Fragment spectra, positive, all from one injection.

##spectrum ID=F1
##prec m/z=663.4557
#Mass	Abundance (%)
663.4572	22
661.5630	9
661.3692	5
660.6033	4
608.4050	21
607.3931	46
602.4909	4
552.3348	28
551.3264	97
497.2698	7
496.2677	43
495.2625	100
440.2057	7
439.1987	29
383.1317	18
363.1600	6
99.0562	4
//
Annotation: Ion formula C42H64O4P+; adduct and structure open. RT = 507 s

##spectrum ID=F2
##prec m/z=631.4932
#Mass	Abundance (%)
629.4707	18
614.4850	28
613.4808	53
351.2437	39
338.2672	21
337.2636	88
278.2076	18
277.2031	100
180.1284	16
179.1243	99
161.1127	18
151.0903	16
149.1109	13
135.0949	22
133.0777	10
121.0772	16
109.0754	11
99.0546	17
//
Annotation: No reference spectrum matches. Formula: undetermined. Losses from the precursor: H2O to 613.4808. By mass alone: 109.0754 C6H9N2+, 99.0546 C4H7N2O+. RT = 439 s

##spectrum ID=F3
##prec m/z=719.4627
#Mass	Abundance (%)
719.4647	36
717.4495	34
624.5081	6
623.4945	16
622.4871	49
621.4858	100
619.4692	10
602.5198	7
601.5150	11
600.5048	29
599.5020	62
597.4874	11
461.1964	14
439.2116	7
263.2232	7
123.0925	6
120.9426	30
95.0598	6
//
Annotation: Ion formula probably C39H69NaO8P+. RT = 520 s.
Peak formulas, by exact mass: 597.4874: C37H66NaO4+ | 599.5020: C37H68NaO4+ | 621.4858: C39H66NaO4+ (H3PO4 lost) | 719.4647: precursor

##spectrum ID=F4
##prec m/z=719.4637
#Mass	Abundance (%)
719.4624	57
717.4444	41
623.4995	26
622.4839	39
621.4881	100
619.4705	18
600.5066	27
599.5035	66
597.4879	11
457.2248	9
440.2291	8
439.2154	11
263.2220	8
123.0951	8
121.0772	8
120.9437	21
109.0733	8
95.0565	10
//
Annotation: Ion formula probably C39H69NaO8P+. RT = 519 s.
Peak formulas, by exact mass: 263.2220: C14H31O4+ | 597.4879: C37H66NaO4+ | 599.5035: C37H68NaO4+ | 621.4881: C39H66NaO4+ (H3PO4 lost) | 623.4995: C39H68NaO4+ (HO4P lost) | 719.4624: precursor

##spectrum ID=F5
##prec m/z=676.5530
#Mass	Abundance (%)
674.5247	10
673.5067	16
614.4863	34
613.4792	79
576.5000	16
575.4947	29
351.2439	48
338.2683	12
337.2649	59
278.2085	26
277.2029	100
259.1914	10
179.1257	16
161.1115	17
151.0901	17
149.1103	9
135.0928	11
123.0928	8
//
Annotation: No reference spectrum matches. Formula: undetermined. RT = 441 s

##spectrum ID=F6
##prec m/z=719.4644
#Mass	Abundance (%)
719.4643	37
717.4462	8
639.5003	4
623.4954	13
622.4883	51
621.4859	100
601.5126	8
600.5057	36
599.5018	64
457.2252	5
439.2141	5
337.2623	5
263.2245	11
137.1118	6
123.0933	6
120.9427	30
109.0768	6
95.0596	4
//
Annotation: A weak lead: PA 36:4, C39H69O8P, [M+Na]+. RT = 525 s.
Peak formulas, by exact mass: 599.5018: C37H68NaO4+ | 621.4859: C39H66NaO4+ (H3PO4 lost) | 719.4643: precursor

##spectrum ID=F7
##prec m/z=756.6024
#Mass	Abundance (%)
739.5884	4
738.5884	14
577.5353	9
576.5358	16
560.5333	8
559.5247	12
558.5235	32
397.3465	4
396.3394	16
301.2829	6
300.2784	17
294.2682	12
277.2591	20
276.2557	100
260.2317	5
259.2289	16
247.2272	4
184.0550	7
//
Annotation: Ion formula probably C43H82NO9+. A better scan would help confirm this. RT = 452 s

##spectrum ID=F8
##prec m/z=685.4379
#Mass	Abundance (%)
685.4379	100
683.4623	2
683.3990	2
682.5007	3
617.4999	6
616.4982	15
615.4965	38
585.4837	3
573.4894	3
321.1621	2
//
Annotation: Ion formula probably C42H63NaO4P+. This ion alone may not settle the call. RT = 526 s

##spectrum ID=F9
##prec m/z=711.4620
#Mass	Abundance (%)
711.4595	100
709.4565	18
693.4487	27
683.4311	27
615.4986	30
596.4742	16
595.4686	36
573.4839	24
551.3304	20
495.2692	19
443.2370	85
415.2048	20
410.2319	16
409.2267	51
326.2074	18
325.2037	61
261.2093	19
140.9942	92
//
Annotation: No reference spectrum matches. Formula: undetermined. Losses from the precursor: H2O to 693.4487, C2H4 to 683.4311. RT = 449 s

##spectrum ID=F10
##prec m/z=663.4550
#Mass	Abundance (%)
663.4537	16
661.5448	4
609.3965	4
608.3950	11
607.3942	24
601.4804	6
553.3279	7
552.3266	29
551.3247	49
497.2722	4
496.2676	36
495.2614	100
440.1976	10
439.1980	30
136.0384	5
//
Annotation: Ion formula probably C42H64O4P+. This ion alone may not settle the call. RT = 512 s

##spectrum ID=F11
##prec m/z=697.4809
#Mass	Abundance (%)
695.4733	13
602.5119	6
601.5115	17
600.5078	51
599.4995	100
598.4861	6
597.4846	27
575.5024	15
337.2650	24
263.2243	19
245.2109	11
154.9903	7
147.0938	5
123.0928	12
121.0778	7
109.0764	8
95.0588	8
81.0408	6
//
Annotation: Ion formula C39H70O8P+; adduct and structure open. RT = 534 s

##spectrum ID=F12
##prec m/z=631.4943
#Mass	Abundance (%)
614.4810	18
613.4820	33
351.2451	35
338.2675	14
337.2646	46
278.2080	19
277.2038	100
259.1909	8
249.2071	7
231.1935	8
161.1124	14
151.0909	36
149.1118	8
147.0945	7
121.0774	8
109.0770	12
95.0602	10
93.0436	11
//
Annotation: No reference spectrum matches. Formula: undetermined. Losses from the precursor: H2O to 613.4820. By mass alone: 95.0602 C5H7N2+. RT = 442 s

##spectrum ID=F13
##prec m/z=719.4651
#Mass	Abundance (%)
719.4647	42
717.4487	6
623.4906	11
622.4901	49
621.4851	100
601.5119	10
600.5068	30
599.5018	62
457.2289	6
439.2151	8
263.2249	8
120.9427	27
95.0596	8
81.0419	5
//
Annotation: A weak lead: PA 36:4, C39H69O8P, [M+Na]+. RT = 538 s.
Peak formulas, by exact mass: 599.5018: C37H68NaO4+ | 621.4851: C39H66NaO4+ (H3PO4 lost) | 719.4647: precursor

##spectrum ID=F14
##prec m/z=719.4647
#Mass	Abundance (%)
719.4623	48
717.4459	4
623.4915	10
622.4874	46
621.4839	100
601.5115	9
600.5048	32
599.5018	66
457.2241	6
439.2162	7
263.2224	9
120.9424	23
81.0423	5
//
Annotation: A weak lead: PA 36:4, C39H69O8P, [M+Na]+. RT = 537 s.
Peak formulas, by exact mass: 263.2224: C14H31O4+ | 599.5018: C37H68NaO4+ | 621.4839: C39H66NaO4+ (H3PO4 lost) | 719.4623: precursor

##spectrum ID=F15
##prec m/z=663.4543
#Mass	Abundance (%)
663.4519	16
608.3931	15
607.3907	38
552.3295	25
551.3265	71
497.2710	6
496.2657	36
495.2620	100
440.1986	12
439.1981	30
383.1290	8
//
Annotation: Ion formula probably C42H64O4P+. This ion alone may not settle the call. RT = 511 s

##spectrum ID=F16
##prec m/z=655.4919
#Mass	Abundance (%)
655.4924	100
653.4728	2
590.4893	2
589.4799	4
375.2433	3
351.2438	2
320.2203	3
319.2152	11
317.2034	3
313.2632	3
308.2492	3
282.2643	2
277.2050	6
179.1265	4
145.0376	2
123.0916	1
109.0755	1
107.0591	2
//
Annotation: Ion formula probably C39H68NaO6+. The call may need more than this one scan. RT = 455 s

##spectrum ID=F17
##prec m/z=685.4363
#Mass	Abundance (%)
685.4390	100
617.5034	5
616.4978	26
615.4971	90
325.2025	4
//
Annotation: Ion formula probably C42H63NaO4P+. This ion alone may not settle the call. Much of the strong signal is not assigned to this ion. RT = 521 s

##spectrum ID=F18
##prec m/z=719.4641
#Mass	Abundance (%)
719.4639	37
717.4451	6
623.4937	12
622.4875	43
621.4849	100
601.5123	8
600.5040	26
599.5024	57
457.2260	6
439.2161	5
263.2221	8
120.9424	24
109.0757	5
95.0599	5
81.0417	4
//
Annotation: A weak lead: PA 36:4, C39H69O8P, [M+Na]+. RT = 533 s.
Peak formulas, by exact mass: 263.2221: C14H31O4+ | 599.5024: C37H68NaO4+ | 621.4849: C39H66NaO4+ (H3PO4 lost) | 719.4639: precursor

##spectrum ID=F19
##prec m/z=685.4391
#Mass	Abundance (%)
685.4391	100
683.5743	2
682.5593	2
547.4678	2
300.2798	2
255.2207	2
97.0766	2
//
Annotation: Ion formula probably C42H63NaO4P+. This ion alone may not settle the call. RT = 503 s

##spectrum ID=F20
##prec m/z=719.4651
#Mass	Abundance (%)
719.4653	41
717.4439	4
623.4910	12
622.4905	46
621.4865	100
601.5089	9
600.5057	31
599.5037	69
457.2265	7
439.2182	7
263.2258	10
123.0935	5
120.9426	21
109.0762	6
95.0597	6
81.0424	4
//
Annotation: A weak lead: PA 36:4, C39H69O8P, [M+Na]+. RT = 540 s.
Peak formulas, by exact mass: 599.5037: C37H68NaO4+ | 621.4865: C39H66NaO4+ (H3PO4 lost) | 719.4653: precursor

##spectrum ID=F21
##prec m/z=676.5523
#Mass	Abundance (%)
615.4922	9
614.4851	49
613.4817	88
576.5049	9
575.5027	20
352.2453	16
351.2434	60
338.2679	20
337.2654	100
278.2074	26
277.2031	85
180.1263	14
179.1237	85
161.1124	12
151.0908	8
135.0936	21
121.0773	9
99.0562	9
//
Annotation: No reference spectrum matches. Formula: undetermined. RT = 439 s

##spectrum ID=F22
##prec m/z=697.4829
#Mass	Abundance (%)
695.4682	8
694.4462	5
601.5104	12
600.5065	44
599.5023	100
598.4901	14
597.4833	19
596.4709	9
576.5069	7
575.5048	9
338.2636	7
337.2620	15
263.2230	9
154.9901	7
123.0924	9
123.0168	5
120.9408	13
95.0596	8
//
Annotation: Ion C39H70O8P+, likely [M+H]+ of C39H69O8P; structure open. RT = 530 s

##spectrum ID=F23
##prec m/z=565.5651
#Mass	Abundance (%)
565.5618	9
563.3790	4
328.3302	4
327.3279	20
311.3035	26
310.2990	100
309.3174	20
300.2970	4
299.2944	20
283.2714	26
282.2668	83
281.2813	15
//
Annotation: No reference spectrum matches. Formula candidates: C36H73N2O2+ (44% of fragment height). RT = 444 s

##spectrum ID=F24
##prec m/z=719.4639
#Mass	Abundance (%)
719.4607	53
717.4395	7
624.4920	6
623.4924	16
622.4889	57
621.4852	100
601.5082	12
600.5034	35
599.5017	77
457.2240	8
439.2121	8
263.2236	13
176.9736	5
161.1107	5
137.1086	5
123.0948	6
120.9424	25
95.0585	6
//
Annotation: A weak lead: PA 36:4, C39H69O8P, [M+Na]+. RT = 524 s.
Peak formulas, by exact mass: 599.5017: C37H68NaO4+ | 621.4852: C39H66NaO4+ (H3PO4 lost) | 719.4607: precursor

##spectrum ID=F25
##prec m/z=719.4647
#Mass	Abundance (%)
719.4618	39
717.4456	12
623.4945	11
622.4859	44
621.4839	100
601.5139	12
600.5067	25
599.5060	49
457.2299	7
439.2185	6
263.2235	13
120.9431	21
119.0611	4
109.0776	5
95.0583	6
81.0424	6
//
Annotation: Ion formula probably C39H69NaO8P+. RT = 522 s

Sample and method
Sample origin: Lycoperdon nigrescens
Instrument: impact HD
Setting: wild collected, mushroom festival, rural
Extract: methanol
Material: mushroom fruiting body tissue
Project: Mount Pisgah Mushrooms 2019 Samples
MassIVE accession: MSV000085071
